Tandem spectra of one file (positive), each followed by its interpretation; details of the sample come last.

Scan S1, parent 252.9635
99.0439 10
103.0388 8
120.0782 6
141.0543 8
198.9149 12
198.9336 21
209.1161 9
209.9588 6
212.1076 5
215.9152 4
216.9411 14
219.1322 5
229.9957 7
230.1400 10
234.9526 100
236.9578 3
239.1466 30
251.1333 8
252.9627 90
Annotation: Reads as inorganic or metal-containing ion. A better scan would help confirm this. Confidence 0.77. tR 104 s.

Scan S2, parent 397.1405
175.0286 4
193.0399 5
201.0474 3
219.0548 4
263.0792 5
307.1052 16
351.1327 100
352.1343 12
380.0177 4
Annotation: Candidate ion formulas, none certain: C21H21N2O6+, score 0.75. If right, neutral C21H20N2O6, [M+H]+. Neutral losses: CH2O2 to 351.1327. tR 117 s.

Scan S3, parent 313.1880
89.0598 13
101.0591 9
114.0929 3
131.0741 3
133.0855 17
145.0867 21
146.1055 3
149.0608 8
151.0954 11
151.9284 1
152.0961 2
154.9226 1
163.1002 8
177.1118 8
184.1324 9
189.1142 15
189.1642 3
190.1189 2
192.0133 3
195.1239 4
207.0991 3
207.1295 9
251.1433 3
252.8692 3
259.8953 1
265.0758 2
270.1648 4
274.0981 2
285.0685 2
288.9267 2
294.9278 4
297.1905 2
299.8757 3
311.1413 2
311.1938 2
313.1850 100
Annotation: Ion C13H29O8+, likely [M+H]+ of C13H28O8; structure open. Likely class: Glycerolipids. A better scan would help confirm this. Confidence 0.92. tR 121 s.
Candidates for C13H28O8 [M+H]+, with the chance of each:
  9% OCCOCCOCCOCC(O)COCCOCCO (in silico)
  5% pentaerythritol ethoxylate (3/4 EO/OH), OCCOCC(COCCO)(COCCO)COCCO
  3% OCCOCCOCCOCCOCC(O)COCCO (in silico)
  83% not listed
Annotated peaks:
  313.1850 C13H29O8+ precursor
  195.1239 C8H19O5+
  177.1118 C8H17O4+
  151.0954 C6H15O4+
  149.0608 C9H9O2+
  145.0867 C7H13O3+
  133.0855 C6H13O3+
  101.0591 C5H9O2+
  89.0598 C4H9O2+

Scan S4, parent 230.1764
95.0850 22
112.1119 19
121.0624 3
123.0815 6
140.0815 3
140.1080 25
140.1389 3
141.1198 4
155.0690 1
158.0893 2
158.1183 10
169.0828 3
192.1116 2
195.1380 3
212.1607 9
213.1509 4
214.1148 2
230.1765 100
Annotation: Ion C12H24NO3+, likely [M+H]+ of C12H23NO3; structure open. Likely class: Carboxylic acids and derivatives. Confidence 0.86. tR 120 s.
Annotated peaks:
  230.1765 C12H24NO3+ precursor
  213.1509 C12H21O3+
  195.1380 C12H19O2+
  158.1183 C8H16NO2+
  140.1080 C8H14NO+
  123.0815 C8H11O+
  112.1119 C7H14N+
  95.0850 C7H11+

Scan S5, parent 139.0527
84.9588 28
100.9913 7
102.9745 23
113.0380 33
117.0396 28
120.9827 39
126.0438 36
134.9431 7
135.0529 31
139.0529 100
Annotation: Reads as inorganic or metal-containing ion. A better scan would help confirm this. Confidence 0.78. tR 109 s.

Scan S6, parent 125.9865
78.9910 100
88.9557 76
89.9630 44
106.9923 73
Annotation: Tentative composition C3H6Cl2N+. A better scan would help confirm this. Much of the strong signal is not assigned to this ion. tR 104 s.

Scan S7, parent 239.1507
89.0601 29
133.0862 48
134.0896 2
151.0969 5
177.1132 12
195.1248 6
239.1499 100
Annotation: [M+H]+ of C10H22O6, probably pentaethylene glycol, OCCOCCOCCOCCOCCO. Likely class: Organooxygen compounds. Confidence 0.89. tR 104 s.
Candidates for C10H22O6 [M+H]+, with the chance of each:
  89% pentaethylene glycol, OCCOCCOCCOCCOCCO
  11% not listed
Annotated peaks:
  239.1499 C10H23O6+ precursor
  195.1248 C8H19O5+
  177.1132 C8H17O4+ (*CCOCCOCCOCCO)
  151.0969 C6H15O4+ (*OCCOCCOCCO)
  133.0862 C6H13O3+ (*CCOCCOCCO)
  89.0601 C4H9O2+ (*CCOCCO)

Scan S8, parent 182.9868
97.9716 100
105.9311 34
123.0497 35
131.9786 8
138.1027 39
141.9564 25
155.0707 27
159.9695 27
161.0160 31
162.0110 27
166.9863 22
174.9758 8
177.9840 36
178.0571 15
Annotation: Reads as inorganic or metal-containing ion. A better scan would help confirm this. Confidence 0.75. tR 112 s.

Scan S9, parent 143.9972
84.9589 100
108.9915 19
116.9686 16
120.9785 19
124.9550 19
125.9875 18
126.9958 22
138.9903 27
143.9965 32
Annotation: Tentative composition C3H8Cl2NO+. A better scan would help confirm this. Confidence 0.65. tR 111 s.
Candidates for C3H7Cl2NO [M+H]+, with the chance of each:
  26% 2-amino-1,1-dichloropropan-1-ol, CC(N)C(O)(Cl)Cl
  5% 1-amino-1,1-dichloropropan-2-ol, CC(O)C(N)(Cl)Cl
  69% not listed
Annotated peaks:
  143.9965 C3H8Cl2NO+ precursor
  125.9875 C3H6Cl2N+
  84.9589 CH3Cl2+

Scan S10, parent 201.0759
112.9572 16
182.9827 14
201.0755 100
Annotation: Reads as inorganic or metal-containing ion. A better scan would help confirm this. Confidence 0.78. tR 112 s.

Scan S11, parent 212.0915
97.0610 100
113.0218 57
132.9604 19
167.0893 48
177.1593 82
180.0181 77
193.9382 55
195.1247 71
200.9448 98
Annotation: Composition C8H15NNaO4+; not identified further. This ion alone may not settle the call. tR 120 s.

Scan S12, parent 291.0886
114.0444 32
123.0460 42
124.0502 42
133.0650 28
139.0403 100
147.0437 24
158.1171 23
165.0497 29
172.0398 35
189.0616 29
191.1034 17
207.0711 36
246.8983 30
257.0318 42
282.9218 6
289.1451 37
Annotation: Tentatively epicatechin, Oc1cc(O)c2c(c1)OC(c1ccc(O)c(O)c1)C(O)C2 or a related isomer (C15H14O6, [M+H]+). tR 117 s.

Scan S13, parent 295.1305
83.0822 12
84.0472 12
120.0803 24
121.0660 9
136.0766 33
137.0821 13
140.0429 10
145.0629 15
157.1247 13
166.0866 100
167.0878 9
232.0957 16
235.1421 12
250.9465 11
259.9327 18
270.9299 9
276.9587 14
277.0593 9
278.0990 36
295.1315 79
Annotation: Tentatively Glutamylphenylalanine, NC(CCC(=O)NC(Cc1ccccc1)C(=O)O)C(=O)O (C14H18N2O5, [M+H]+). Likely class: Carboxylic acids and derivatives. Confidence 0.67. tR 117 s.
Candidates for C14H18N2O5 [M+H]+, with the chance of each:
  67% Glutamylphenylalanine, NC(CCC(=O)NC(Cc1ccccc1)C(=O)O)C(=O)O
  4% 4-amino-4-[(1-carboxy-2-phenylethyl)carbamoyl]butanoic acid, NC(CCC(=O)O)C(=O)NC(Cc1ccccc1)C(=O)O
  29% not listed
Annotated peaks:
  295.1315 C14H19N2O5+ precursor
  232.0957 C13H14NO3+
  166.0866 C9H12NO2+
  136.0766 C8H10NO+
  121.0660 C8H9O+
  120.0803 C8H10N+

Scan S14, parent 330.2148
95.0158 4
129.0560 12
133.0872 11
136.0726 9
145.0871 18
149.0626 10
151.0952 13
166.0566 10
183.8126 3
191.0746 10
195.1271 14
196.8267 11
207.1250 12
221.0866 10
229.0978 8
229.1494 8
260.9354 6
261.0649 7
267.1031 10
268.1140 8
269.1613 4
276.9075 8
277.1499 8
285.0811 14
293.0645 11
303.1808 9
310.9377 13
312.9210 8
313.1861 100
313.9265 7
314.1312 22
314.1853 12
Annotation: Neutral losses: NH3 to 313.1861. tR 112 s.

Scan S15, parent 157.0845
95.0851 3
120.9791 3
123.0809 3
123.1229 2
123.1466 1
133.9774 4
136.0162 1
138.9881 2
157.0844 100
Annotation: Tentative composition C6H14NaO3+. A better scan would help confirm this. tR 118 s.

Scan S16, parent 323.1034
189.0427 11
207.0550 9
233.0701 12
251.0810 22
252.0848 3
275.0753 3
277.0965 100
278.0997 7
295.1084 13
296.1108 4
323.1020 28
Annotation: Neutral losses: CO to 295.1084, CH2O2 to 277.0965. tR 107 s.

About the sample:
Sample origin: Homo sapiens
Mass spectrometer: maXis
Material: facial skin swab
Clinical group: healthy
Extract: ethanol-water 1:1
Method: C18 reverse phase, ESI positive, maXis
Study: Shiseido skin samples
